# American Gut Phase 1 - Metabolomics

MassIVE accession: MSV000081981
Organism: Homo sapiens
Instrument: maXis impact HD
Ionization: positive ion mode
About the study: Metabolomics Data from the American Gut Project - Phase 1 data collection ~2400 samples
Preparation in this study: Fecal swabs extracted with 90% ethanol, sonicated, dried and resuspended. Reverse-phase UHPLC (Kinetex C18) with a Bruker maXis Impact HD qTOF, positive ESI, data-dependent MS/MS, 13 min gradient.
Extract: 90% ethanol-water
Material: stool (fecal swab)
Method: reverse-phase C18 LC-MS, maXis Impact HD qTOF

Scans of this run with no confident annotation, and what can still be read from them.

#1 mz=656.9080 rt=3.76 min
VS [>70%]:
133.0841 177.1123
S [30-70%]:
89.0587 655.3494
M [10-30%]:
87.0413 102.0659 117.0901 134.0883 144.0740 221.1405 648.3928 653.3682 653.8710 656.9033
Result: Low-mass fragments fit 89.0587 C4H9O2+. Often a marker: 89.0587 (polyethylene glycol unit); isomers are possible.

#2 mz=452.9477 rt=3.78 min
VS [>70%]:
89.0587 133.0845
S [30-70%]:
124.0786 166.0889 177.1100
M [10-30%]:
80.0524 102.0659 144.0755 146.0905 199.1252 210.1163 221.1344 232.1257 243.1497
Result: Low-mass fragments fit 144.0755 C5H10N3O2+, 89.0587 C4H9O2+. Often a marker: 89.0587 (polyethylene glycol unit); isomers are possible.

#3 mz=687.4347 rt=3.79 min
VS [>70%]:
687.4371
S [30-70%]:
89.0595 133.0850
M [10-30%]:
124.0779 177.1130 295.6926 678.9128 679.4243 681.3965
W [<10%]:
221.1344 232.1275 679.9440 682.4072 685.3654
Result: Low-mass fragments fit 89.0595 C4H9O2+. Often a marker: 89.0595 (polyethylene glycol unit); isomers are possible.
